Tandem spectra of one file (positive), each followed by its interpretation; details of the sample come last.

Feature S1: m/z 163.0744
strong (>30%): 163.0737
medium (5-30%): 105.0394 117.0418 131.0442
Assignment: Best ion formula, uncertain: C10H11O2+. It comes off at 2.1 min.

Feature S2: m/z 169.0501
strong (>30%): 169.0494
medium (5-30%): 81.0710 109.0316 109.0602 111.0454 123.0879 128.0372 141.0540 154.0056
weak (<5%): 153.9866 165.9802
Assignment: Ion formula C8H9O4+; adduct and structure open. This scan alone may not settle the call. It comes off at 1.9 min.

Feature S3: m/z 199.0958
strong (>30%): 181.0847 [C10H13O3+ (loss of H2O)] 199.0941 [precursor]
medium (5-30%): 95.0442 123.0466 135.0807 [C9H11O+ (loss of CH2O2 + H2O)] 139.0763 [C8H11O2+ (loss of C2H4O2)] 154.1225 163.0787 183.1333
Assignment: Likely formula C10H14O4 ([M+H]+, ion C10H15O4+). It comes off at 2.2 min.
Structure candidates for C10H14O4 [M+H]+, most likely first: 14% 6-Hydroxyramulosin, CC1CC2CC(O)CC(O)=C2C(=O)O1; 5% methyl 1,4-dioxaspiro[4.5]dec-7-ene-6-carboxylate, COC(=O)C1C=CCCC12OCCO2; 81% none of these

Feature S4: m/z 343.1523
strong (>30%): 163.0762 [C10H11O2+]
medium (5-30%): 105.0317 [C7H5O+] 130.9584 163.0367 181.0905 183.0677 183.0953 341.1151
weak (<5%): 94.0604 162.9993 321.0536
Assignment: [M+H]+ of C20H22O5; best candidate, uncertain: Di(propylene glycol) dibenzoate, CC(COCC(C)OC(=O)c1ccccc1)OC(=O)c1ccccc1. Likely class: Benzene and substituted derivatives. This scan alone may not settle the call. It comes off at 1.6 min.
Structure candidates for C20H22O5 [M+H]+, most likely first: 54% Di(propylene glycol) dibenzoate, CC(COCC(C)OC(=O)c1ccccc1)OC(=O)c1ccccc1; 18% 2-(2-benzoyloxypropoxy)propyl benzoate, CC(COC(=O)c1ccccc1)OCC(C)OC(=O)c1ccccc1; 6% 3-(3-benzoyloxypropoxy)propyl benzoate, O=C(OCCCOCCCOC(=O)c1ccccc1)c1ccccc1; 6% 2-(1-benzoyloxypropan-2-yloxy)propyl benzoate, CC(COC(=O)c1ccccc1)OC(C)COC(=O)c1ccccc1; 16% none of these

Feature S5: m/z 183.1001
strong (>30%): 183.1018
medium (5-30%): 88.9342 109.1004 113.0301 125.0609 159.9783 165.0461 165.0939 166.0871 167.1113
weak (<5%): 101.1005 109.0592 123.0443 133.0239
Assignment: Ion formula C10H15O3+; adduct and structure open. This scan alone may not settle the call. It comes off at 1.9 min.

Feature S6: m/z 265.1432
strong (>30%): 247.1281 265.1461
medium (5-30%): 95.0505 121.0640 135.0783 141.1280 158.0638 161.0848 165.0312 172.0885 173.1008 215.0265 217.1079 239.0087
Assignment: Likely formula C15H20O4 ([M+H]+, ion C15H21O4+). It comes off at 2.0 min.

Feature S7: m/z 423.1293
strong (>30%): 291.0857 [C15H15O6+]
medium (5-30%): 139.0358 153.0563 [C8H9O3+] 165.0625 180.9908 189.0577 199.0525 225.1129 [C12H17O4+] 235.0930 239.0557 [C11H11O6+] 248.0920 267.0544 292.0935 294.0954
Assignment: Tentatively Oc1ccc(C2Oc3cc(OC4OCC(O)C(O)C4O)cc(O)c3CC2O)cc1O or a related isomer (C20H22O10, [M+H]+). It comes off at 1.8 min.
Structure candidates for C20H22O10 [M+H]+, most likely first: 43% Oc1ccc(C2Oc3cc(OC4OCC(O)C(O)C4O)cc(O)c3CC2O)cc1O; 57% none of these

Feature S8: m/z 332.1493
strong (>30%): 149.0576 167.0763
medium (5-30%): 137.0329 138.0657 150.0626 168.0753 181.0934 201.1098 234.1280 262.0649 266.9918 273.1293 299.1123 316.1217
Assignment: Ion formula C18H22NO5+; adduct and structure open. This scan alone may not settle the call. Some main peaks are unassigned, so the spectrum may be mixed. It comes off at 2.2 min.

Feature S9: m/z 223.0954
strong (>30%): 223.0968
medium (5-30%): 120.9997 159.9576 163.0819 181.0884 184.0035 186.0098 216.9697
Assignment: Best ion formula, uncertain: C10H16NaO4+. Another ion of the same compound would help confirm this. It comes off at 2.1 min.

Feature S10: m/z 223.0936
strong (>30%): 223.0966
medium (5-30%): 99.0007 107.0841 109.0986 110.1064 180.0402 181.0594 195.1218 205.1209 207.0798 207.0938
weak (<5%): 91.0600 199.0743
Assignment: Best ion formula, uncertain: C10H16NaO4+. This scan alone may not settle the call. It comes off at 1.8 min.

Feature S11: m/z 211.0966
strong (>30%): 105.0351 [C7H5O+ benzoyl] 149.0614 [C9H9O2+ (loss of C2H6O2)]
medium (5-30%): 97.9929 105.0119 106.0405 150.0658 193.0912 197.0111
Assignment: Likely 2-(2-Hydroxyethoxy)ethyl benzoate, O=C(OCCOCCO)c1ccccc1 (C11H14O4, [M+H]+). It comes off at 1.9 min.
Structure candidates for C11H14O4 [M+H]+, most likely first: 74% 2-(2-Hydroxyethoxy)ethyl benzoate, O=C(OCCOCCO)c1ccccc1; 26% none of these

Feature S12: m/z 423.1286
strong (>30%): 223.0932 291.0851 [C15H15O6+]
medium (5-30%): 84.9629 139.0317 169.0419 180.9860 241.0421 250.1004 257.0806 [C15H13O4+] 261.1424 282.9095 296.0982 332.2227 367.1833
Assignment: Tentatively Oc1ccc(C2Oc3cc(OC4OCC(O)C(O)C4O)cc(O)c3CC2O)cc1O or a related isomer (C20H22O10, [M+H]+). This scan alone may not settle the call. It comes off at 2.0 min.
Structure candidates for C20H22O10 [M+H]+, most likely first: 25% Oc1ccc(C2Oc3cc(OC4OCC(O)C(O)C4O)cc(O)c3CC2O)cc1O; 6% OCC1OC(Oc2cc(O)c3c(c2)OC(c2ccc(O)c(O)c2)C(O)C3)C(O)C1O; 3% Oc1cc(O)c2c(c1)OC(c1ccc(O)c(O)c1)C(OC1OCC(O)C(O)C1O)C2; 66% none of these

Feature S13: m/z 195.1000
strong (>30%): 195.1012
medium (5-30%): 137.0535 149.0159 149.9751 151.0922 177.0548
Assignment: Best ion formula, uncertain: C9H16NaO3+. This scan alone may not settle the call. It comes off at 1.8 min.

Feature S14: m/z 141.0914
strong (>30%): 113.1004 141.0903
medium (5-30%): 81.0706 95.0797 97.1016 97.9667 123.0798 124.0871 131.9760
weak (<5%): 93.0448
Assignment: Best ion formula, uncertain: C8H13O2+. It comes off at 1.6 min.

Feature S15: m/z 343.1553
strong (>30%): 163.0750 [C10H11O2+] 183.1007 [C10H15O3+]
medium (5-30%): 105.0224 105.0389 164.0758 181.0786 341.1678
weak (<5%): 130.0942
Assignment: [M+H]+ of C20H22O5; best candidate, uncertain: Di(propylene glycol) dibenzoate, CC(COCC(C)OC(=O)c1ccccc1)OC(=O)c1ccccc1. Likely class: Benzene and substituted derivatives. This scan alone may not settle the call. It comes off at 1.6 min.
Structure candidates for C20H22O5 [M+H]+, most likely first: 56% Di(propylene glycol) dibenzoate, CC(COCC(C)OC(=O)c1ccccc1)OC(=O)c1ccccc1; 10% 2-(2-benzoyloxypropoxy)propyl benzoate, CC(COC(=O)c1ccccc1)OCC(C)OC(=O)c1ccccc1; 9% 3-(3-benzoyloxypropoxy)propyl benzoate, O=C(OCCCOCCCOC(=O)c1ccccc1)c1ccccc1; 8% 2-(1-benzoyloxypropan-2-yloxy)propyl benzoate, CC(COC(=O)c1ccccc1)OC(C)COC(=O)c1ccccc1; 17% none of these

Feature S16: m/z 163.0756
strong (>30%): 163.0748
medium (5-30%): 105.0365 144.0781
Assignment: Ion formula C10H11O2+; adduct and structure open. This scan alone may not settle the call. It comes off at 2.2 min.

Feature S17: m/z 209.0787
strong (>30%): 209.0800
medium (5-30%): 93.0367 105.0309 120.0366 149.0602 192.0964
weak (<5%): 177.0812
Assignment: Best ion formula, uncertain: C11H13O4+. This scan alone may not settle the call. It comes off at 2.2 min.

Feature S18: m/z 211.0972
strong (>30%): 105.0373 149.0611 [C9H9O2+ (loss of C2H6O2)]
medium (5-30%): 89.0597 [C4H9O2+] 105.0190 [C3H5O4+] 107.0449 123.0439 [C7H7O2+ (loss of C4H8O2)] 137.1419 147.0606 149.0164 150.0661 175.0949 179.0058 195.1210 203.9904
Assignment: [M+H]+ of C11H14O4; best candidate, uncertain: 2-(2-Hydroxyethoxy)ethyl benzoate, O=C(OCCOCCO)c1ccccc1. Likely class: Benzene and substituted derivatives. This scan alone may not settle the call. It comes off at 2.1 min.
Structure candidates for C11H14O4 [M+H]+, most likely first: 69% 2-(2-Hydroxyethoxy)ethyl benzoate, O=C(OCCOCCO)c1ccccc1; 31% none of these

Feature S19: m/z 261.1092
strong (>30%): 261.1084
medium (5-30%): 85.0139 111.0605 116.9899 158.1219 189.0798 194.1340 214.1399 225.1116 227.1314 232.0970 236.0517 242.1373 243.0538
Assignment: Best ion formula, uncertain: C13H18NaO4+. Another ion of the same compound would help confirm this. It comes off at 2.1 min.

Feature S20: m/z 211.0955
strong (>30%): 105.0355 149.0604 [C9H9O2+ (loss of C2H6O2)]
medium (5-30%): 99.0319 106.0396 211.0950 [precursor]
Assignment: Likely 2-(2-Hydroxyethoxy)ethyl benzoate, O=C(OCCOCCO)c1ccccc1 (C11H14O4, [M+H]+). Likely class: Benzene and substituted derivatives. It comes off at 1.7 min.
Structure candidates for C11H14O4 [M+H]+, most likely first: 75% 2-(2-Hydroxyethoxy)ethyl benzoate, O=C(OCCOCCO)c1ccccc1; 25% none of these

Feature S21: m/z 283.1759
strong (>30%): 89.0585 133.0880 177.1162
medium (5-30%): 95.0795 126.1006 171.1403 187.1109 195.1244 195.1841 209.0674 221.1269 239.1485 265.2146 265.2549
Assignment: By mass alone: 89.0585 C4H9O2+. Often a marker: 89.0585 (polyethylene glycol unit); isomers are possible. Formula candidates: C13H23N4O3+ 0.17. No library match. It comes off at 2.0 min.

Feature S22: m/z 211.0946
strong (>30%): 149.0610 [C9H9O2+ (loss of C2H6O2)]
medium (5-30%): 105.0330 [C7H5O+ benzoyl] 150.0594 177.0861 199.0260 211.0918
Assignment: Likely 2-(2-Hydroxyethoxy)ethyl benzoate, O=C(OCCOCCO)c1ccccc1 (C11H14O4, [M+H]+). Likely class: Benzene and substituted derivatives. This scan alone may not settle the call. It comes off at 1.9 min.
Structure candidates for C11H14O4 [M+H]+, most likely first: 71% 2-(2-Hydroxyethoxy)ethyl benzoate, O=C(OCCOCCO)c1ccccc1; 29% none of these

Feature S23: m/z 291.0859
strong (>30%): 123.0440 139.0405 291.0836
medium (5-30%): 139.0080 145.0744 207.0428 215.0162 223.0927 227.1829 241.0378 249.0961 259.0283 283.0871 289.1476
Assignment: Best ion formula, uncertain: C15H15O6+. It comes off at 1.9 min.

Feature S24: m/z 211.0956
strong (>30%): 149.0615 [C9H9O2+ (loss of C2H6O2)] 211.0966 [precursor]
medium (5-30%): 91.0537 [C7H7+] 95.0910 105.0364 109.0566 109.1041 123.0726 150.0633 153.0880 159.0824 186.9548 193.0683 197.0201
Assignment: Best ion formula, uncertain: C11H15O4+. It comes off at 2.2 min.
Structure candidates for C11H14O4 [M+H]+, most likely first: 36% 2-(2-Hydroxyethoxy)ethyl benzoate, O=C(OCCOCCO)c1ccccc1; 64% none of these

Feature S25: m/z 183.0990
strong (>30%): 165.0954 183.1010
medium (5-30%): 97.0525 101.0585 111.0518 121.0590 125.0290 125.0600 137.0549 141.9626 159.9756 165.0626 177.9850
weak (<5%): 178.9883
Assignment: Best ion formula, uncertain: C10H15O3+. This scan alone may not settle the call. It comes off at 1.8 min.

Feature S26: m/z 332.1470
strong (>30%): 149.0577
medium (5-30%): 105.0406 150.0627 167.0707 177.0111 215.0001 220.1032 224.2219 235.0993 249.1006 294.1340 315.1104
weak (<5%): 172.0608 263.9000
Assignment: Ion formula C18H22NO5+; adduct and structure open. This scan alone may not settle the call. Some main peaks are unassigned, so the spectrum may be mixed. It comes off at 2.1 min.

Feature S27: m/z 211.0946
strong (>30%): 105.0315 149.0597 [C9H9O2+ (loss of C2H6O2)]
medium (5-30%): 95.0839 [C7H11+] 106.0413 149.0194 165.1547 177.0458 185.8557 193.0634 195.1013 211.0942 [precursor]
Assignment: Likely 2-(2-Hydroxyethoxy)ethyl benzoate, O=C(OCCOCCO)c1ccccc1 (C11H14O4, [M+H]+). Likely class: Benzene and substituted derivatives. This scan alone may not settle the call. It comes off at 1.8 min.
Structure candidates for C11H14O4 [M+H]+, most likely first: 77% 2-(2-Hydroxyethoxy)ethyl benzoate, O=C(OCCOCCO)c1ccccc1; 23% none of these

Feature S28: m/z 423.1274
strong (>30%): 223.0949 [C12H15O4+] 225.1033 291.0844 [C15H15O6+]
medium (5-30%): 123.0467 139.0367 149.0585 [C9H9O2+] 164.0429 165.0568 180.9318 221.0789 [C12H13O4+] 224.0982 281.0952 292.0889 367.1082
Assignment: Tentatively OCC1OC(Oc2cc(O)c3c(c2)OC(c2ccc(O)c(O)c2)C(O)C3)C(O)C1O or a related isomer (C20H22O10, [M+H]+). It comes off at 1.9 min.
Structure candidates for C20H22O10 [M+H]+, most likely first: 30% Oc1ccc(C2Oc3cc(OC4OCC(O)C(O)C4O)cc(O)c3CC2O)cc1O; 9% OCC1OC(Oc2cc(O)c3c(c2)OC(c2ccc(O)c(O)c2)C(O)C3)C(O)C1O; 61% none of these

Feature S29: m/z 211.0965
strong (>30%): 105.0356 149.0609 [C9H9O2+ (loss of C2H6O2)]
medium (5-30%): 98.9646 106.0329 107.0871 [C8H11+] 123.0479 135.0918 139.0851 165.0917 [C10H13O2+ (loss of CH2O2)] 193.0928
Assignment: Likely 2-(2-Hydroxyethoxy)ethyl benzoate, O=C(OCCOCCO)c1ccccc1 (C11H14O4, [M+H]+). Likely class: Benzene and substituted derivatives. This scan alone may not settle the call. It comes off at 2.1 min.
Structure candidates for C11H14O4 [M+H]+, most likely first: 77% 2-(2-Hydroxyethoxy)ethyl benzoate, O=C(OCCOCCO)c1ccccc1; 23% none of these

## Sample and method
Source given for the study: environmental samples
MS platform: maXis
Sample: method: reverse phase C18, positive ESI, maXis II; setting: temperate forest facility; material: soil swab near human cadaver; treatment: cadaver decomposition
Title: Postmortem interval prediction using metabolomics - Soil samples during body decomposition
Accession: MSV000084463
